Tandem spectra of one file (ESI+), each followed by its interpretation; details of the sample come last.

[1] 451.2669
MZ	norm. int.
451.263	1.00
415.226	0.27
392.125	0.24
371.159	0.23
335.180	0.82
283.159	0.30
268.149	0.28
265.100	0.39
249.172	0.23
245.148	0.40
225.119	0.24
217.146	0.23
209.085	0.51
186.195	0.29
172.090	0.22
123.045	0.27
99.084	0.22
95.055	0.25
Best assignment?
Low-mass fragments fit 123.045 C7H7O2+. Eluted at 250 s.

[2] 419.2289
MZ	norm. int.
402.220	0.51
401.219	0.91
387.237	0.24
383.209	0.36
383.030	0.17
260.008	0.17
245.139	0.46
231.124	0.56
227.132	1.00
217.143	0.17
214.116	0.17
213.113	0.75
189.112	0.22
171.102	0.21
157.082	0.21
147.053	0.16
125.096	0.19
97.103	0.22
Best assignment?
Ion formula C20H35O9+; adduct and structure open. Some main peaks are unassigned, so the spectrum may be mixed. Eluted at 252 s.

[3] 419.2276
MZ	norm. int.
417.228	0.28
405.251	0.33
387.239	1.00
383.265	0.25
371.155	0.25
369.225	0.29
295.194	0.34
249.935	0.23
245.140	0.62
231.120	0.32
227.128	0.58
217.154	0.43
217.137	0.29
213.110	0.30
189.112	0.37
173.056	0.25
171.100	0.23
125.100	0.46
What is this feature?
Ion formula C20H35O9+; adduct and structure open. A better scan would help confirm this. Some main peaks are unassigned, so the spectrum may be mixed. Eluted at 257 s.

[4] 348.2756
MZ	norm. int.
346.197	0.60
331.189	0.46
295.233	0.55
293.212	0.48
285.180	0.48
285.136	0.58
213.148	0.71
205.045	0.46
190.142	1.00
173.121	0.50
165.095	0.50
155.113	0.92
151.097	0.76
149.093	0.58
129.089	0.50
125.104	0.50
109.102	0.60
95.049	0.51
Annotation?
Ion formula probably C18H38NO5+. A better scan would help confirm this. Some main peaks are unassigned, so the spectrum may be mixed. Eluted at 259 s.

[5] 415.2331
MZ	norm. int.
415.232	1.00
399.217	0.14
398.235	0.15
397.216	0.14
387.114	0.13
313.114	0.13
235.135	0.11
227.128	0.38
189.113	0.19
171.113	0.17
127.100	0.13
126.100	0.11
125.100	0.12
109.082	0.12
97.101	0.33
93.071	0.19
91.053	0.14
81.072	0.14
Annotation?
Ion formula C21H35O8+; adduct and structure open. May be an in-source fragment. Eluted at 263 s.

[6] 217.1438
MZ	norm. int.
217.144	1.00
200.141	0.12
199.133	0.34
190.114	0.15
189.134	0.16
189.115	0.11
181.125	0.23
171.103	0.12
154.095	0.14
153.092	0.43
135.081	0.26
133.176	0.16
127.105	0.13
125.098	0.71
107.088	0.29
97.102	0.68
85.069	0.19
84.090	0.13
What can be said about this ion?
Ion formula C11H21O4+; adduct and structure open. A better scan would help confirm this. Eluted at 264 s.

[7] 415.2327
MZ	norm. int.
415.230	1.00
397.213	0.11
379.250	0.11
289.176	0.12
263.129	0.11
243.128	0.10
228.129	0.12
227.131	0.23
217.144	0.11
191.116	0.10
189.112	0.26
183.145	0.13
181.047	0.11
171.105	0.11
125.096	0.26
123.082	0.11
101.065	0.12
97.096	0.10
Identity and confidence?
Ion formula C21H35O8+; adduct and structure open. May be an in-source fragment. Some main peaks are unassigned, so the spectrum may be mixed. Eluted at 265 s.

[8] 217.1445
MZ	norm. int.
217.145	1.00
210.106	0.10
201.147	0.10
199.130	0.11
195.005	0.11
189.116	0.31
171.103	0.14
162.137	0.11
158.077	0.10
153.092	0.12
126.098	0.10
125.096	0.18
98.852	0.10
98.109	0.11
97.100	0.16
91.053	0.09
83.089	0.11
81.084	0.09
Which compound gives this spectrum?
Ion formula probably C11H21O4+. Eluted at 266 s.

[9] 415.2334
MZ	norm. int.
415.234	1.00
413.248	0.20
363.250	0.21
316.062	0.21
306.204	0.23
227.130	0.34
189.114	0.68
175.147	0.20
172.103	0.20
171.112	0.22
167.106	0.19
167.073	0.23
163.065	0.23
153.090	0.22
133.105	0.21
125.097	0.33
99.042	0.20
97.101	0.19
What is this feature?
Ion formula C21H35O8+; adduct and structure open. This ion alone may not settle the call. Eluted at 266 s.

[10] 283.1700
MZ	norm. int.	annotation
283.170	0.46	C19H23O2+ precursor
239.148	0.08
209.122	0.08
203.182	0.06
190.133	0.07
189.129	0.21
184.088	0.06
181.114	0.07
165.125	0.08
151.119	0.07
129.092	0.09	C7H13O2+ (C12H10 lost)
125.062	0.07
121.067	0.14
119.053	0.08
108.051	0.07
107.049	1.00	C7H7O+ (C12H16O lost)
97.068	0.06
91.057	0.07
Which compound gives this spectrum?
Likely formula C19H22O2 ([M+H]+, ion C19H23O2+). Estimated probability 0.81. Eluted at 267 s.

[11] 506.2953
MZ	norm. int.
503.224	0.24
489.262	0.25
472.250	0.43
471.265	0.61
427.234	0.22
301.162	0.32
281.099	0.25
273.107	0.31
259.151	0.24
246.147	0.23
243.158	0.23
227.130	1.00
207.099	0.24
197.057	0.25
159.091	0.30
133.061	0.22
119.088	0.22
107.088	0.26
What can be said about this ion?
No confident match or formula. Eluted at 268 s.

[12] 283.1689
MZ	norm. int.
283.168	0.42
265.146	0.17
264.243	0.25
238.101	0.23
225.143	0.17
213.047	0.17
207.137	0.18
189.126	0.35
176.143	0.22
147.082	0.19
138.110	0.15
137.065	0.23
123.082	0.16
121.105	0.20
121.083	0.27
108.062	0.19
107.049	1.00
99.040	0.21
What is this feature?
Ion formula probably C19H23O2+. Some main peaks are unassigned, so the spectrum may be mixed. Eluted at 269 s.

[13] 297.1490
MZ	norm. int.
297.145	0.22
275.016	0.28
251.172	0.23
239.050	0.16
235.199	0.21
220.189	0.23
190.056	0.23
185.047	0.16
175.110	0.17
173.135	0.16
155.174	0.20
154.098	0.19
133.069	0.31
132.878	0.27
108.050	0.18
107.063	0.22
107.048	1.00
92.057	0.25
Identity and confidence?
Ion formula probably C19H21O3+. Some main peaks are unassigned, so the spectrum may be mixed. Eluted at 270 s.

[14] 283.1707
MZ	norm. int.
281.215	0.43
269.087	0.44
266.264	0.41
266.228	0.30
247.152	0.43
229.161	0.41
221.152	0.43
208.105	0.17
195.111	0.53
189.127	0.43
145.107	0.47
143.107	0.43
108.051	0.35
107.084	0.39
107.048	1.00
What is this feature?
Ion formula probably C19H23O2+. A better scan would help confirm this. Eluted at 271 s.

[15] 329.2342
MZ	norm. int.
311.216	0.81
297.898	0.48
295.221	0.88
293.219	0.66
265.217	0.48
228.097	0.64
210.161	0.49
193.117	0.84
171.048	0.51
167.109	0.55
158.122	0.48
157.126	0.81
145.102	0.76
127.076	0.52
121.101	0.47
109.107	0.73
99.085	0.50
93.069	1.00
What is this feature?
Ion formula probably C18H33O5+. A better scan would help confirm this. Some main peaks are unassigned, so the spectrum may be mixed. Eluted at 272 s.

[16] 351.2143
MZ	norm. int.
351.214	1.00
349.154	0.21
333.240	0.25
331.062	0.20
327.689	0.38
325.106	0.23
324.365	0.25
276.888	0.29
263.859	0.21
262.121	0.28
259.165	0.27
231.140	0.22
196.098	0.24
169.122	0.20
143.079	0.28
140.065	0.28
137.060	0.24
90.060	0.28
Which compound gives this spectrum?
Ion formula probably C18H32NaO5+. This ion alone may not settle the call. Some main peaks are unassigned, so the spectrum may be mixed. Eluted at 273 s.

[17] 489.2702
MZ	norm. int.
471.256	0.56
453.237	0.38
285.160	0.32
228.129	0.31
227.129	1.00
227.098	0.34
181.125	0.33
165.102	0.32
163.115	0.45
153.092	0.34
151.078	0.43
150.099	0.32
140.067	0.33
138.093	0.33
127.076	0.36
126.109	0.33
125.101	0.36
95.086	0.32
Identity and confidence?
Neutral losses: H2O to 471.256. Low-mass fragments fit 95.086 C7H11+. Eluted at 273 s.

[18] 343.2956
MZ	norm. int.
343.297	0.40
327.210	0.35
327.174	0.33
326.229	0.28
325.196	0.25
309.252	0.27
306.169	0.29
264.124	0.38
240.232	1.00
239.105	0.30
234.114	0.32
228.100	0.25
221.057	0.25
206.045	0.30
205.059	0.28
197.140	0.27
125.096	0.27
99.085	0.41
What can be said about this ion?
Ion formula probably C19H39N2O3+. Some main peaks are unassigned, so the spectrum may be mixed. Eluted at 286 s.

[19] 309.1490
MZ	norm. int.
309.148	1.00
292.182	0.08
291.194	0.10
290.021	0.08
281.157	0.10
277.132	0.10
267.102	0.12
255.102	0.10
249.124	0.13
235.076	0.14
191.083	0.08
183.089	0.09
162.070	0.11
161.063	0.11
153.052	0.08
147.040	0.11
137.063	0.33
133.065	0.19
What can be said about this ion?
Ion formula probably C20H21O3+. A better scan would help confirm this. Eluted at 295 s.

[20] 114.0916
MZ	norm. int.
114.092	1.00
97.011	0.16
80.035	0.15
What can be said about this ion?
Ion formula probably C6H12NO+. A better scan would help confirm this. Eluted at 295 s.

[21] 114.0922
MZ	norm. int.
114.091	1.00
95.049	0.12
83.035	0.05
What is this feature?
Ion formula C6H12NO+; adduct and structure open. A better scan would help confirm this. Eluted at 297 s.

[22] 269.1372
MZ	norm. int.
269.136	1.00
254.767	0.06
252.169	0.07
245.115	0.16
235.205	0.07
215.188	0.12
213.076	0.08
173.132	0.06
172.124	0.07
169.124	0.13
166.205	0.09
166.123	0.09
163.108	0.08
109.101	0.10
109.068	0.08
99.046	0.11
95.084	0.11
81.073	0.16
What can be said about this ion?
Neutral losses: C4H8 to 213.076. Low-mass fragments fit 109.101 C8H13+. Eluted at 299 s.

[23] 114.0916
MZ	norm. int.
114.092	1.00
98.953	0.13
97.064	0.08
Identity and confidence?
Ion formula C6H12NO+; adduct and structure open. A better scan would help confirm this. Eluted at 304 s.

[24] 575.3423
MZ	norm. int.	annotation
575.337	0.25	C29H51O11+ precursor
559.357	0.22
557.332	0.84	C29H49O10+ (H2O lost)
540.330	0.32
455.260	0.23	C24H39O8+ (C5H12O3 lost)
415.228	0.45	C21H35O8+ (C8H16O3 lost)
397.228	0.30
388.239	0.24
387.234	0.71	C20H35O7+ (C9H16O4 lost)
369.227	0.69	C20H33O6+
299.186	0.21	C16H27O5+
245.138	0.47	C12H21O5+
228.129	0.66
227.129	1.00	C12H19O4+
189.112	0.52	C9H17O4+
171.102	0.28	C9H15O3+
153.094	0.25
125.096	0.49	C8H13O+
Identity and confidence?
Likely formula C29H50O11 ([M+H]+, ion C29H51O11+). Class: Glycerolipids. A better scan would help confirm this. Estimated probability 0.89. Eluted at 319 s.

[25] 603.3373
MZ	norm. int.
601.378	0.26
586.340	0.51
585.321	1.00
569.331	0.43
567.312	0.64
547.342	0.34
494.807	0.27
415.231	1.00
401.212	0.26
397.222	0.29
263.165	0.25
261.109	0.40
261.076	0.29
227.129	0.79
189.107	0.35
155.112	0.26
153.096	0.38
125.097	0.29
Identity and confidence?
Ion formula probably C30H51O12+. A better scan would help confirm this. Eluted at 325 s.

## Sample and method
Acquired on: maXis
Sample: run type: blank; method: C18 positive ESI, maXis Q-TOF
Title: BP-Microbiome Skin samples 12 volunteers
